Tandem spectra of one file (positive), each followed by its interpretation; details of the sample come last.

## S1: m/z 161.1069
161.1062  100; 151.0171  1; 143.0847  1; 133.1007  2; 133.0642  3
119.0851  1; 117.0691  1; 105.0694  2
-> Composition C10H13N2+; not identified further. RT = 0.9 min

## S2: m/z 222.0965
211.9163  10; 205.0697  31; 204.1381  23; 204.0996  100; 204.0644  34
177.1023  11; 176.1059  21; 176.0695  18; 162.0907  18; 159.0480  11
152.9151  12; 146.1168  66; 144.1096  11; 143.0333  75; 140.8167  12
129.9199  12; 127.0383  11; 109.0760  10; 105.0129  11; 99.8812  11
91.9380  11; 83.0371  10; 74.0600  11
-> Ion formula probably C8H16NO6+. This ion alone may not settle the call. RT = 1.0 min

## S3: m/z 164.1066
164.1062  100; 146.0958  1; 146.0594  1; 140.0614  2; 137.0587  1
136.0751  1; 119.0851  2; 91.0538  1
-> Likely formula C10H13NO ([M+H]+, ion C10H14NO+). RT = 1.0 min.
Peaks: 164.1062 precursor; 146.0958 C10H12N+; 136.0751 C8H10NO+; 119.0851 C9H11+; 91.0538 C7H7+

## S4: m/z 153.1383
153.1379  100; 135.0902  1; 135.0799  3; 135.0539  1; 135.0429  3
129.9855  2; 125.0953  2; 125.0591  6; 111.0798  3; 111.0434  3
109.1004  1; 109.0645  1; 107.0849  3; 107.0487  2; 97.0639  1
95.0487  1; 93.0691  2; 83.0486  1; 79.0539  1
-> Ion formula probably C9H17N2+. The call may need more than this one scan. RT = 1.0 min

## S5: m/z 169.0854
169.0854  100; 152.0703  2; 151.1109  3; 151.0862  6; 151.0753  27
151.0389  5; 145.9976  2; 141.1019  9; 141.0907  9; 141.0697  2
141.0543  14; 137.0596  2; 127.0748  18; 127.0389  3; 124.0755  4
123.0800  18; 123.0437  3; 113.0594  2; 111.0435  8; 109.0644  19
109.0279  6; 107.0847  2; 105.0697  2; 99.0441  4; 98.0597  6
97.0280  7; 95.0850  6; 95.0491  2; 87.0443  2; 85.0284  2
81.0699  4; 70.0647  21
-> Mass differences fit H2O to 151.0753, C2H2O to 127.0748, CH2O2 to 123.0800, C2H4O2 to 109.0644. Fragments with one fitting formula: 151.0753 C9H11O2+, 141.0907 C8H13O2+, 141.0543 C7H9O3+, 137.0596 C8H9O2+, 127.0748 C7H11O2+, 127.0389 C6H7O3+, 124.0755 C7H10NO+, 123.0800 C8H11O+, 123.0437 C7H7O2+, 113.0594 C6H9O2+, 111.0435 C6H7O2+, 109.0644 C7H9O+, 109.0279 C6H5O2+, 107.0847 C8H11+, 105.0697 C8H9+, 99.0441 C5H7O2+, 98.0597 C5H8NO+, 97.0280 C5H5O2+, 95.0850 C7H11+, 95.0491 C6H7O+, 87.0443 C4H7O2+, 85.0284 C4H5O2+, 81.0699 C6H9+. RT = 1.1 min

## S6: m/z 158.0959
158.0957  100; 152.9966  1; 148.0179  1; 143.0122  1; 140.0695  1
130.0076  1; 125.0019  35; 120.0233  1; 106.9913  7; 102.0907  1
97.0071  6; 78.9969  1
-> Composition C11H12N+; not identified further. This ion alone may not settle the call. RT = 1.1 min

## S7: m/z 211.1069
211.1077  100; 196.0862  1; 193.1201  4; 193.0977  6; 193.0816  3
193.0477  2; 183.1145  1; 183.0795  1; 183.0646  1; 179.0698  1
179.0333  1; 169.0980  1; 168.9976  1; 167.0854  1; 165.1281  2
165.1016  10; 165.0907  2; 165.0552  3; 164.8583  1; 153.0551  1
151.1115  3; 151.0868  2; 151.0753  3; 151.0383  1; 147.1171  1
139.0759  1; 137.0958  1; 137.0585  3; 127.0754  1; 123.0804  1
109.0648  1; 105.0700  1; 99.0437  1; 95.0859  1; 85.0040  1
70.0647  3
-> Composition C10H15N2O3+; not identified further. RT = 1.1 min

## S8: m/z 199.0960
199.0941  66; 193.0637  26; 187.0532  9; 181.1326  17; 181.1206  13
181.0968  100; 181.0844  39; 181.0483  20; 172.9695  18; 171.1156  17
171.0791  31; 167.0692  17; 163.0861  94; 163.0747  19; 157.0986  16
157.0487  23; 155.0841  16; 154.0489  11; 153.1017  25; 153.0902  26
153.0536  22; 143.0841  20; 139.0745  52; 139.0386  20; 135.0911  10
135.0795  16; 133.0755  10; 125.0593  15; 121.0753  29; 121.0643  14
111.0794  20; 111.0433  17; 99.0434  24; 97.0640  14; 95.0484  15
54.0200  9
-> Likely formula C10H14O4 ([M+H]+, ion C10H15O4+). RT = 1.1 min

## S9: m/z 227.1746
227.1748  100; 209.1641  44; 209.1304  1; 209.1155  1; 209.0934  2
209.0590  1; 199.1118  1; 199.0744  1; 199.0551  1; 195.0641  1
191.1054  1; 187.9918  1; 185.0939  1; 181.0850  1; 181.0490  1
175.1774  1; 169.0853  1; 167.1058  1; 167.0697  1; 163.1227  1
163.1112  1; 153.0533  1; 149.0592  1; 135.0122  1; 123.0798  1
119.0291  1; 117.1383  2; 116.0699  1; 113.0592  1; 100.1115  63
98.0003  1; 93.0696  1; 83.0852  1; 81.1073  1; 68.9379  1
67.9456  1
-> Likely formula C12H22N2O2 ([M+H]+, ion C12H23N2O2+). RT = 1.2 min.
Peaks: 227.1748 precursor; 209.1641 C12H21N2O+; 100.1115 C6H14N+
Ranked candidates for C12H22N2O2 [M+H]+: 1,8-diazacyclotetradecane-2,7-dione, O=C1CCCCC(=O)NCCCCCCN1: 37%; not listed: 63%

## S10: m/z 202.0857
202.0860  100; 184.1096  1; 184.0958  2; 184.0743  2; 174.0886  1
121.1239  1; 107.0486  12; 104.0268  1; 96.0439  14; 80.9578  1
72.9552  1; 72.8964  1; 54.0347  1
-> Ion formula probably C12H12NO2+. RT = 1.2 min.
Peaks: 202.0860 precursor; 184.0743 C12H10NO+; 107.0486 C7H7O+; 96.0439 C5H6NO+
Ranked candidates for C12H11NO2 [M+H]+: 1-[(4-hydroxyphenyl)methyl]pyrrole-2-carbaldehyde, O=Cc1cccn1Cc1ccc(O)cc1: 9%; 4-(pyridin-3-yloxymethyl)phenol, Oc1ccc(COc2cccnc2)cc1: 9%; 1-[(4-hydroxyphenyl)methyl]pyridin-4-one, O=c1ccn(Cc2ccc(O)cc2)cc1: 3%; not listed: 79%

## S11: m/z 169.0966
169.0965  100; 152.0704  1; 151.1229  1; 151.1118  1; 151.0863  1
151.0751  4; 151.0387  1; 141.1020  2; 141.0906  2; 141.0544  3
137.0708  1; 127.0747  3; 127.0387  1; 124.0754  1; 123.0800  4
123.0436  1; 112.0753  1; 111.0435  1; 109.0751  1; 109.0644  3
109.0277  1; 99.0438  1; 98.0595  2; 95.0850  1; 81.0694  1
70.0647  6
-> Likely formula C8H12N2O2 ([M+H]+, ion C8H13N2O2+). RT = 1.3 min.
Peaks: 169.0965 precursor; 152.0704 C8H10NO2+; 151.0863 C8H11N2O+; 141.1020 C7H13N2O+; 137.0708 C7H9N2O+; 127.0747 C7H11O2+; 124.0754 C7H10NO+; 123.0436 C7H7O2+; 112.0753 C6H10NO+; 111.0435 C6H7O2+; 109.0751 C6H9N2+; 109.0644 C7H9O+; 109.0277 C6H5O2+; 99.0438 C5H7O2+; 98.0595 C5H8NO+; 95.0850 C7H11+; 81.0694 C6H9+; 70.0647 C4H8N+
Ranked candidates for C8H12N2O2 [M+H]+: Cyclo(-Ala-Pro), CC1N=C(O)C2CCCN2C1=O: 47%; not listed: 53%

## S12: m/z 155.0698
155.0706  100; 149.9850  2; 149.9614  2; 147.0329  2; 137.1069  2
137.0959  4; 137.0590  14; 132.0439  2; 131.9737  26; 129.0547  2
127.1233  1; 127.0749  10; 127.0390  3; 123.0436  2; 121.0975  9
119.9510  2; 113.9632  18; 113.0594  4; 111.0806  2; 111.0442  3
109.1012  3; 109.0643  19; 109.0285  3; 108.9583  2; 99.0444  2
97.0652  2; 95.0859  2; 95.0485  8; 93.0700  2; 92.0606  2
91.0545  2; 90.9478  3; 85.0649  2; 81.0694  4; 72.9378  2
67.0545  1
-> Composition C8H11O3+; not identified further. RT = 1.3 min.
Peaks: 155.0706 precursor; 137.0590 C8H9O2+; 129.0547 C6H9O3+; 127.0749 C7H11O2+; 127.0390 C6H7O3+; 123.0436 C7H7O2+; 113.0594 C6H9O2+; 111.0806 C7H11O+; 111.0442 C6H7O2+; 109.0643 C7H9O+; 109.0285 C6H5O2+; 99.0444 C5H7O2+; 97.0652 C6H9O+; 95.0485 C6H7O+; 93.0700 C7H9+; 91.0545 C7H7+; 85.0649 C5H9O+; 81.0694 C6H9+; 67.0545 C5H7+

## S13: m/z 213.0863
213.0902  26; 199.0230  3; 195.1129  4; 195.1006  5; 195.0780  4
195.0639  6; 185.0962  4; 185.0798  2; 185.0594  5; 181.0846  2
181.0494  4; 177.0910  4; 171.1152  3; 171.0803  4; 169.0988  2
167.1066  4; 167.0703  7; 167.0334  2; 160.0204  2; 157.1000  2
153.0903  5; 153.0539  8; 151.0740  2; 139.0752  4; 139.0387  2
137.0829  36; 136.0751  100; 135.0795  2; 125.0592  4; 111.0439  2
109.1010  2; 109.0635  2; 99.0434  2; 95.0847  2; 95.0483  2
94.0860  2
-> Candidate ion formulas, none certain: C9H13N2O4+ (51% of fragment height). The first would be C9H12N2O4 as [M+H]+. Under C9H13N2O4+: peaks explained: 153.0539 C8H9O3+, 136.0751 C8H10NO+, 125.0592 C7H9O2+. RT = 1.3 min

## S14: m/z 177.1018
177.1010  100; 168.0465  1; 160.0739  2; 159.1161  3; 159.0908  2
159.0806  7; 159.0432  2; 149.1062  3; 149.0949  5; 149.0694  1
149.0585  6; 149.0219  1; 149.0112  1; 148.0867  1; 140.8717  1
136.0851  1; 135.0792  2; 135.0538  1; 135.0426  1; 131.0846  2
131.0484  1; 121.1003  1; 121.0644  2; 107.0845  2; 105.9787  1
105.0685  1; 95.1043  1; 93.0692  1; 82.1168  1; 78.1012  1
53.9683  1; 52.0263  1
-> Ion formula probably C10H13N2O+. RT = 1.3 min

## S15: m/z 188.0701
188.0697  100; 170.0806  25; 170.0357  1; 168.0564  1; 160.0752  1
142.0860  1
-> Ion formula probably C11H10NO2+. May be an in-source fragment. RT = 1.4 min

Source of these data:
Source given for the study: environmental samples
MS platform: LTQ Orbitrap Elite
This injection: setting: coastal air; material: aerosol; latitude and longitude as deposited: 32.58 N, 117.13 W; method: LC-MS/MS positive mode, LTQ Orbitrap Elite; site: Imperial Beach
Data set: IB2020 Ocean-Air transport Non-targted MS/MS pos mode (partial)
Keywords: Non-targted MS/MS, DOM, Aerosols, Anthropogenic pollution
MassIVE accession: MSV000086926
